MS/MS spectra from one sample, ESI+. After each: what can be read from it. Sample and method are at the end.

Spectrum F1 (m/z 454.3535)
mz:81.0701, intensity:13, annotation:C6H9+
mz:85.0651, intensity:6, annotation:C5H9O+
mz:91.0545, intensity:8, annotation:C7H7+
mz:93.0701, intensity:10, annotation:C7H9+
mz:95.0858, intensity:17, annotation:C7H11+
mz:97.0651, intensity:7, annotation:C6H9O+
mz:105.0702, intensity:14, annotation:C8H9+
mz:107.0855, intensity:12, annotation:C8H11+
mz:109.1013, intensity:13, annotation:C8H13+
mz:111.0806, intensity:10, annotation:C7H11O+
mz:111.1168, intensity:10, annotation:C8H15+
mz:119.0854, intensity:19, annotation:C9H11+
mz:121.1011, intensity:11, annotation:C9H13+
mz:131.0858, intensity:7, annotation:C10H11+
mz:133.1012, intensity:20, annotation:C10H13+
mz:135.1173, intensity:8, annotation:C10H15+
mz:145.1016, intensity:11, annotation:C11H13+
mz:147.1169, intensity:9, annotation:C11H15+
mz:149.1332, intensity:7, annotation:C11H17+
mz:159.1174, intensity:13, annotation:C12H15+
mz:175.1486, intensity:17, annotation:C13H19+
mz:185.1329, intensity:9, annotation:C14H17+
mz:187.1478, intensity:7, annotation:C14H19+
mz:189.1275, intensity:9, annotation:C13H17O+
mz:191.1431, intensity:23, annotation:C13H19O+
mz:195.1380, intensity:11, annotation:C12H19O2+
mz:203.1429, intensity:18, annotation:C14H19O+
mz:215.1435, intensity:6, annotation:C15H19O+
mz:221.1539, intensity:100, annotation:C14H21O2+
mz:231.1741, intensity:7, annotation:C16H23O+
mz:247.1689, intensity:19, annotation:C16H23O2+
mz:253.1951, intensity:9
mz:271.2057, intensity:11
mz:275.2003, intensity:18
mz:289.2161, intensity:52
mz:436.3945, intensity:7
Call: Best ion formula, uncertain: C26H48NO5+. Retention time: 687 s.

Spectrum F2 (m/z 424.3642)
mz:81.0697, intensity:4, annotation:C6H9+
mz:85.0650, intensity:4
mz:85.1013, intensity:20, annotation:C6H13+
mz:87.0447, intensity:3
mz:89.0598, intensity:100
mz:91.0544, intensity:4
mz:93.0698, intensity:8, annotation:C7H9+
mz:95.0853, intensity:5, annotation:C7H11+
mz:97.1013, intensity:6, annotation:C7H13+
mz:105.0700, intensity:4, annotation:C8H9+
mz:107.0702, intensity:5, annotation:C4H11O3+
mz:107.0856, intensity:5, annotation:C8H11+
mz:111.1172, intensity:7, annotation:C8H15+
mz:115.1116, intensity:4
mz:117.0907, intensity:3
mz:119.0858, intensity:6, annotation:C9H11+
mz:121.1016, intensity:4, annotation:C9H13+
mz:133.0860, intensity:55
mz:133.1017, intensity:10, annotation:C10H13+
mz:135.1171, intensity:5, annotation:C10H15+
mz:145.1019, intensity:4, annotation:C11H13+
mz:147.1168, intensity:4
mz:151.0973, intensity:5, annotation:C6H15O4+
mz:151.1112, intensity:5, annotation:C10H15O+
mz:159.1171, intensity:8, annotation:C12H15+
mz:161.1340, intensity:3
mz:173.1330, intensity:6, annotation:C13H17+
mz:177.1129, intensity:10
mz:201.1649, intensity:4
mz:208.1696, intensity:5, annotation:C13H22NO+
mz:217.1587, intensity:8, annotation:C15H21O+
mz:239.1493, intensity:20, annotation:C10H23O6+ loss of C12H27N
mz:245.1915, intensity:4
mz:257.2475, intensity:5
mz:259.2053, intensity:5
mz:407.3372, intensity:23, annotation:C22H47O6+ loss of NH3
Call: Likely Laureth-5, CCCCCCCCCCCCOCCOCCOCCOCCOCCO or a close isomer (C22H46O6, [M+NH4]+). Retention time: 688 s.
Chance of each structure for C22H46O6 [M+NH4]+: 78% Laureth-5, CCCCCCCCCCCCOCCOCCOCCOCCOCCO; 22% something else

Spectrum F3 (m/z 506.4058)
mz:81.0702, intensity:18, annotation:C6H9+
mz:83.0858, intensity:11, annotation:C6H11+
mz:85.0649, intensity:11, annotation:C5H9O+
mz:89.0599, intensity:22
mz:91.0543, intensity:13, annotation:C7H7+
mz:93.0700, intensity:88, annotation:C7H9+
mz:95.0856, intensity:33, annotation:C7H11+
mz:97.1013, intensity:10, annotation:C7H13+
mz:99.0804, intensity:14, annotation:C6H11O+
mz:105.0700, intensity:13, annotation:C8H9+
mz:107.0857, intensity:14, annotation:C8H11+
mz:109.1014, intensity:28, annotation:C8H13+
mz:110.0965, intensity:10
mz:111.0807, intensity:10, annotation:C7H11O+
mz:111.1169, intensity:100, annotation:C8H15+
mz:119.0858, intensity:10, annotation:C9H11+
mz:121.1013, intensity:9, annotation:C9H13+
mz:125.0962, intensity:10, annotation:C8H13O+
mz:127.1116, intensity:12, annotation:C8H15O+
mz:133.1013, intensity:86, annotation:C10H13+
mz:135.1169, intensity:20, annotation:C10H15+
mz:147.1168, intensity:10, annotation:C11H15+
mz:150.1284, intensity:11, annotation:C10H16N+
mz:151.1119, intensity:72, annotation:C10H15O+
mz:157.1225, intensity:86, annotation:C9H17O2+
mz:168.1384, intensity:49, annotation:C10H18NO+
mz:175.1483, intensity:18, annotation:C13H19+
mz:193.1583, intensity:16, annotation:C13H21O+
mz:199.1694, intensity:21, annotation:C12H23O2+
mz:201.1484, intensity:14, annotation:C11H21O3+
mz:212.2010, intensity:15, annotation:C13H26NO+
mz:228.1963, intensity:48, annotation:C13H26NO2+
mz:239.2017, intensity:10, annotation:C15H27O2+
mz:273.2066, intensity:11, annotation:C15H29O4+
mz:299.1968, intensity:12
mz:378.3010, intensity:45
Call: Best ion formula, uncertain: C27H56NO7+. This scan alone may not settle the call. Retention time: 694 s.

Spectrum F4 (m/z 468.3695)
mz:79.0545, intensity:6, annotation:C6H7+
mz:81.0701, intensity:11, annotation:C6H9+
mz:85.1016, intensity:12, annotation:C6H13+
mz:89.0599, intensity:76
mz:93.0699, intensity:8, annotation:C7H9+
mz:95.0857, intensity:16, annotation:C7H11+
mz:105.0702, intensity:8, annotation:C8H9+
mz:107.0855, intensity:15, annotation:C8H11+
mz:109.1011, intensity:11, annotation:C8H13+
mz:111.1170, intensity:18, annotation:C8H15+
mz:119.0858, intensity:11, annotation:C9H11+
mz:121.1010, intensity:10, annotation:C9H13+
mz:133.0860, intensity:38
mz:133.1016, intensity:10, annotation:C10H13+
mz:135.1169, intensity:9, annotation:C10H15+
mz:137.1326, intensity:6, annotation:C10H17+
mz:147.1171, intensity:12, annotation:C11H15+
mz:149.1326, intensity:6, annotation:C11H17+
mz:151.1118, intensity:7, annotation:C10H15O+
mz:159.1171, intensity:7, annotation:C12H15+
mz:161.0960, intensity:7, annotation:C11H13O+
mz:163.1118, intensity:7, annotation:C11H15O+
mz:165.1275, intensity:7, annotation:C11H17O+
mz:173.1327, intensity:7, annotation:C13H17+
mz:177.1130, intensity:12
mz:187.1484, intensity:7, annotation:C14H19+
mz:235.1693, intensity:20, annotation:C15H23O2+
mz:243.2111, intensity:9, annotation:C18H27+
mz:253.1954, intensity:10, annotation:C19H25+
mz:257.2479, intensity:6, annotation:C16H33O2+
mz:261.1854, intensity:10
mz:271.2055, intensity:20
mz:283.1752, intensity:12
mz:289.2165, intensity:100
mz:303.2324, intensity:7
mz:451.3649, intensity:14, annotation:C27H49NO4+•
Call: Best ion formula, uncertain: C27H50NO5+. This scan alone may not settle the call. Retention time: 694 s.

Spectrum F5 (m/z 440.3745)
mz:81.0702, intensity:9, annotation:C6H9+
mz:83.0858, intensity:6, annotation:C6H11+
mz:85.0650, intensity:6, annotation:C5H9O+
mz:85.1015, intensity:8, annotation:C6H13+
mz:91.0541, intensity:6, annotation:C7H7+
mz:93.0546, intensity:5, annotation:C3H9O3+
mz:93.0699, intensity:17, annotation:C7H9+
mz:95.0858, intensity:13, annotation:C7H11+
mz:99.0443, intensity:5, annotation:C5H7O2+
mz:105.0700, intensity:11, annotation:C8H9+
mz:107.0856, intensity:12, annotation:C8H11+
mz:109.1016, intensity:10, annotation:C8H13+
mz:111.1170, intensity:100, annotation:C8H15+
mz:119.0858, intensity:19, annotation:C9H11+
mz:121.1014, intensity:17, annotation:C9H13+
mz:131.0853, intensity:8, annotation:C10H11+
mz:133.1013, intensity:15, annotation:C10H13+
mz:135.1163, intensity:7, annotation:C10H15+
mz:145.1012, intensity:22, annotation:C11H13+
mz:149.1328, intensity:11, annotation:C11H17+
mz:156.1024, intensity:5, annotation:C8H14NO2+
mz:159.1175, intensity:20, annotation:C12H15+
mz:161.1325, intensity:52, annotation:C12H17+
mz:173.1327, intensity:11, annotation:C13H17+
mz:177.1274, intensity:5, annotation:C12H17O+
mz:189.1651, intensity:5
mz:191.1426, intensity:6, annotation:C13H19O+
mz:201.1641, intensity:45, annotation:C15H21+
mz:219.1750, intensity:16, annotation:C15H23O+
mz:225.1853, intensity:33, annotation:C14H25O2+
mz:233.1336, intensity:7
mz:233.1547, intensity:12, annotation:C15H21O2+
mz:233.1900, intensity:10, annotation:C16H25O+
mz:246.1407, intensity:17
mz:261.1639, intensity:53
mz:423.3460, intensity:7, annotation:C26H47O4+ loss of NH3
Call: Best ion formula, uncertain: C26H50NO4+. Retention time: 698 s.

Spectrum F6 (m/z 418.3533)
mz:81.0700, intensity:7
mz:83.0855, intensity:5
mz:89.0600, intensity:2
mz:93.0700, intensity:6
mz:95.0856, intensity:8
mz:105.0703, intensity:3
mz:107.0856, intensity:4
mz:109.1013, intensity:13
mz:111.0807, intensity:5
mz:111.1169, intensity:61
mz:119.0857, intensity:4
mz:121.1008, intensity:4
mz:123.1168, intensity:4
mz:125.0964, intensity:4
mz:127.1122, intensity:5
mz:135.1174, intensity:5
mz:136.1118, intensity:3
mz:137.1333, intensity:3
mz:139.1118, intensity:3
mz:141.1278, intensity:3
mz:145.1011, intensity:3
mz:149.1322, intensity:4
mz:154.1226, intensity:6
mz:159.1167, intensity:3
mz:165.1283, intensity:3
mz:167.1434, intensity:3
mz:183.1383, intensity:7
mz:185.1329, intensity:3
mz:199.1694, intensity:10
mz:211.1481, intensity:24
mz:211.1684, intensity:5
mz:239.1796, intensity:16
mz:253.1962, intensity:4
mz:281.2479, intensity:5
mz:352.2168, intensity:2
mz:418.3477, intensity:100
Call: Ranked ion formulas (unconfirmed): C23H48NO5+ 0.78. Assuming C23H48NO5+: peaks explained: 211.1481 C16H19+, 199.1694 C12H23O2+, 185.1329 C14H17+, 183.1383 C11H19O2+, 167.1434 C11H19O+, 165.1283 C11H17O+, 159.1167 C12H15+, 154.1226 C9H16NO+, 149.1322 C11H17+, 145.1011 C11H13+, 141.1278 C9H17O+, 139.1118 C9H15O+, 137.1333 C10H17+, 135.1174 C10H15+, 127.1122 C8H15O+, 125.0964 C8H13O+, 123.1168 C9H15+, 121.1008 C9H13+, 119.0857 C9H11+, 111.1169 C8H15+, 111.0807 C7H11O+, 109.1013 C8H13+, 107.0856 C8H11+, 105.0703 C8H9+, 95.0856 C7H11+, 93.0700 C7H9+, 83.0855 C6H11+, 81.0700 C6H9+. Retention time: 704 s.

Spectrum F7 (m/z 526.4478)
mz:79.0545, intensity:3
mz:81.0701, intensity:16, annotation:C6H9+
mz:83.0857, intensity:19, annotation:C6H11+
mz:85.0648, intensity:3
mz:91.0542, intensity:4
mz:93.0700, intensity:6, annotation:C7H9+
mz:95.0856, intensity:35, annotation:C7H11+
mz:97.0650, intensity:5, annotation:C6H9O+
mz:97.1013, intensity:16, annotation:C7H13+
mz:99.0804, intensity:2
mz:105.0700, intensity:4, annotation:C8H9+
mz:107.0858, intensity:5, annotation:C8H11+
mz:109.1013, intensity:27, annotation:C8H13+
mz:111.0805, intensity:7, annotation:C7H11O+
mz:111.1168, intensity:7, annotation:C8H15+
mz:119.0856, intensity:8, annotation:C9H11+
mz:121.1013, intensity:4, annotation:C9H13+
mz:123.0806, intensity:4
mz:123.1169, intensity:6, annotation:C9H15+
mz:129.0908, intensity:3
mz:133.1012, intensity:12, annotation:C10H13+
mz:135.1169, intensity:6, annotation:C10H15+
mz:137.0963, intensity:6, annotation:C9H13O+
mz:147.1168, intensity:9, annotation:C11H15+
mz:149.1326, intensity:5, annotation:C11H17+
mz:151.1119, intensity:4, annotation:C10H15O+
mz:151.1483, intensity:7, annotation:C11H19+
mz:174.9528, intensity:10
mz:175.1483, intensity:52, annotation:C13H19+
mz:193.1588, intensity:35, annotation:C13H21O+
mz:210.1853, intensity:6, annotation:C13H24NO+
mz:211.1693, intensity:19, annotation:C13H23O2+
mz:228.1961, intensity:100, annotation:C13H26NO2+
mz:229.1801, intensity:7, annotation:C13H25O3+
mz:263.2373, intensity:3
mz:281.2477, intensity:6, annotation:C18H33O2+
Call: Best ion formula, uncertain: C31H60NO5+. This ion alone may not settle the call. Retention time: 706 s.

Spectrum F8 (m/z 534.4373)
mz:79.0545, intensity:9, annotation:C6H7+
mz:81.0701, intensity:25, annotation:C6H9+
mz:85.0651, intensity:16, annotation:C5H9O+
mz:89.0598, intensity:20
mz:93.0699, intensity:17, annotation:C7H9+
mz:95.0857, intensity:27, annotation:C7H11+
mz:97.0647, intensity:9, annotation:C6H9O+
mz:105.0702, intensity:11, annotation:C8H9+
mz:107.0857, intensity:19, annotation:C8H11+
mz:109.1013, intensity:32, annotation:C8H13+
mz:111.1169, intensity:100, annotation:C8H15+
mz:115.0753, intensity:13, annotation:C6H11O2+
mz:119.0855, intensity:9, annotation:C9H11+
mz:121.1010, intensity:18, annotation:C9H13+
mz:123.0803, intensity:10, annotation:C8H11O+
mz:123.1171, intensity:14, annotation:C9H15+
mz:127.1118, intensity:14, annotation:C8H15O+
mz:131.0860, intensity:8, annotation:C10H11+
mz:133.1012, intensity:17, annotation:C10H13+
mz:135.0804, intensity:10, annotation:C9H11O+
mz:135.1168, intensity:11, annotation:C10H15+
mz:137.0964, intensity:9, annotation:C9H13O+
mz:139.1119, intensity:10, annotation:C9H15O+
mz:145.1222, intensity:8, annotation:C8H17O2+
mz:151.1120, intensity:10, annotation:C10H15O+
mz:173.1321, intensity:9, annotation:C13H17+
mz:185.1534, intensity:66, annotation:C11H21O2+
mz:199.1694, intensity:25, annotation:C12H23O2+
mz:229.1431, intensity:11, annotation:C12H21O4+
mz:229.1788, intensity:13
mz:233.1905, intensity:10, annotation:C16H25O+
mz:265.0630, intensity:11
mz:321.1246, intensity:21
mz:377.1894, intensity:48
mz:433.2521, intensity:23
mz:489.3109, intensity:14
Call: Best ion formula, uncertain: C29H60NO7+. This ion alone may not settle the call. Retention time: 721 s.

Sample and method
Source given for the study: environmental samples
Acquired on: Q Exactive
Preparation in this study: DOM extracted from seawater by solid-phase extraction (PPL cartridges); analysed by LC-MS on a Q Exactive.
Study design: Non-targeted metabolomics of dissolved organic matter extracted from coral reef seawater in Curacao. The runs are environmental samples with blanks and a pooled QC, and no experimental groups are defined.
Material: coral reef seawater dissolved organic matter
Setting: coral reef
Method: Q Exactive LC-MS
Extract: solid-phase extraction (PPL)
Dataset: DOM - Curacao Coral Reef
